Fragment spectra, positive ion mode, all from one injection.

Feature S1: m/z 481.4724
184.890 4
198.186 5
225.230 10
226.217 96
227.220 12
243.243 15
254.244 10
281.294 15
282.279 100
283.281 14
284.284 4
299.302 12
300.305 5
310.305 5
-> Ranked ion formulas (unconfirmed): C30H61N2O2+, score 0.41. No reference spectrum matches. Observed at 10.0 min.

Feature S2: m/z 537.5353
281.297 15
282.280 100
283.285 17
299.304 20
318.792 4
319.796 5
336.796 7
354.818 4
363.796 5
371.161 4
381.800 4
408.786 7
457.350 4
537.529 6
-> Tentatively N-[2-(hexadecanoylamino)ethyl]hexadecanamide, CCCCCCCCCCCCCCCC(=O)NCCNC(=O)CCCCCCCCCCCCCCC or a related isomer (C34H68N2O2, [M+H]+). Class: Fatty Acyls. Observed at 10.2 min.
Ranked candidates for C34H68N2O2 [M+H]+: N-[2-(hexadecanoylamino)ethyl]hexadecanamide, CCCCCCCCCCCCCCCC(=O)NCCNC(=O)CCCCCCCCCCCCCCC 65%; not listed 35%
Assigned peaks: 282.280 C18H36NO+

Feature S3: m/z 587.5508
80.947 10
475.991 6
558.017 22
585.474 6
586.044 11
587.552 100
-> Reads as inorganic or metal-containing ion. This scan alone may not settle the call. Observed at 10.5 min.

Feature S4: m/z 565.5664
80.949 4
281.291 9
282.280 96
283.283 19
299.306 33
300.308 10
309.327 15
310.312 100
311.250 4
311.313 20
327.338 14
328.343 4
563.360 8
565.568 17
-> Ion formula probably C36H73N2O2+. This spectrum alone may not be enough to confirm it. Observed at 10.5 min.
Ranked candidates for C36H72N2O2 [M+H]+: N-[2-(hexadecanoylamino)ethyl]octadecanamide, CCCCCCCCCCCCCCCCCC(=O)NCCNC(=O)CCCCCCCCCCCCCCC 11%; CCCCCCCCCCCCCCCC(=O)NCCN(CC)C(=O)CCCCCCCCCCCCCCC (in silico) 5%; not listed 84%
Assigned peaks: 565.568 C36H73N2O2+ precursor; 327.338 C20H43N2O+; 309.327 C20H41N2+; 299.306 C18H39N2O+; 282.280 C18H36NO+

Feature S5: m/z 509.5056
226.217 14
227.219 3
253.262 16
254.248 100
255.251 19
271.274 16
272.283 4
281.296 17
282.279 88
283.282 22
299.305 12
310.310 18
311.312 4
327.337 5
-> Tentatively N-[2-(tetradecanoylamino)ethyl]hexadecanamide, CCCCCCCCCCCCCCCC(=O)NCCNC(=O)CCCCCCCCCCCCC or a related isomer (C32H64N2O2, [M+H]+). Class: Fatty Acyls. Observed at 10.7 min.
Ranked candidates for C32H64N2O2 [M+H]+: N-[2-(tetradecanoylamino)ethyl]hexadecanamide, CCCCCCCCCCCCCCCC(=O)NCCNC(=O)CCCCCCCCCCCCC 50%; not listed 50%
Assigned peaks: 327.337 C20H43N2O+ (C12H22O lost); 310.310 C20H40NO+ (C12H25NO lost); 299.305 C18H39N2O+; 282.279 C18H36NO+; 281.296 C18H37N2+; 254.248 C16H32NO+; 226.217 C14H28NO+

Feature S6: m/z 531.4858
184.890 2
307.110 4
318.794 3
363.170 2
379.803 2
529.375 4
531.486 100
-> Composition C32H64N2NaO2+; not identified further. Another ion of the same compound would help confirm this. Observed at 10.7 min.

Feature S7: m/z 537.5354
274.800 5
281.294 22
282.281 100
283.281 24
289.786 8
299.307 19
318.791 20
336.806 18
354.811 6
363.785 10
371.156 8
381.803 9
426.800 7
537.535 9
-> Composition C34H69N2O2+; not identified further. Observed at 10.7 min.

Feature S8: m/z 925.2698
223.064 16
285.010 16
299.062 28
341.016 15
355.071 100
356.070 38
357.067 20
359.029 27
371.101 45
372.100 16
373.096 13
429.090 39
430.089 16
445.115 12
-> Reads as siloxane background ion. Observed at 10.9 min.

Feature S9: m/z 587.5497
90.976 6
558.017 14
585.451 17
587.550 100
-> Reads as inorganic or metal-containing ion. This scan alone may not settle the call. Observed at 11.0 min.

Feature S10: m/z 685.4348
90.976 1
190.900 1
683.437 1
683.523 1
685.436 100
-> Composition C42H63NaO4P+; not identified further. Another ion of the same compound would help confirm this. Observed at 11.2 min.

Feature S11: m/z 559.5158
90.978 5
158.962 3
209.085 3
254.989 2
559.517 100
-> Reads as inorganic or metal-containing ion. This scan alone may not settle the call. Observed at 11.4 min.

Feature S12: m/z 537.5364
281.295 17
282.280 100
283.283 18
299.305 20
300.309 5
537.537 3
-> Tentatively N-[2-(hexadecanoylamino)ethyl]hexadecanamide, CCCCCCCCCCCCCCCC(=O)NCCNC(=O)CCCCCCCCCCCCCCC or a related isomer (C34H68N2O2, [M+H]+). Class: Fatty Acyls. Observed at 11.5 min.
Ranked candidates for C34H68N2O2 [M+H]+: N-[2-(hexadecanoylamino)ethyl]hexadecanamide, CCCCCCCCCCCCCCCC(=O)NCCNC(=O)CCCCCCCCCCCCCCC 68%; not listed 32%
Assigned peaks: 537.537 C34H69N2O2+ precursor; 299.305 C18H39N2O+; 282.280 C18H36NO+; 281.295 C18H37N2+

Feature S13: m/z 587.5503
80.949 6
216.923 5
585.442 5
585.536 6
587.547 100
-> Reads as inorganic or metal-containing ion. Observed at 11.6 min.

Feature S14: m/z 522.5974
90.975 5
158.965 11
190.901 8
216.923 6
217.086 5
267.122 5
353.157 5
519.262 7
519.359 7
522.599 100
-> Ion formula probably C36H76N+. Observed at 11.8 min.

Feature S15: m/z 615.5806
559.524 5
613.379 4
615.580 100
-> Reads as inorganic or metal-containing ion. This scan alone may not settle the call. Observed at 11.9 min.

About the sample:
Source: Acinonyx jubatus
Mass spectrometer: maXis
Health: healthy
Material: feces
Data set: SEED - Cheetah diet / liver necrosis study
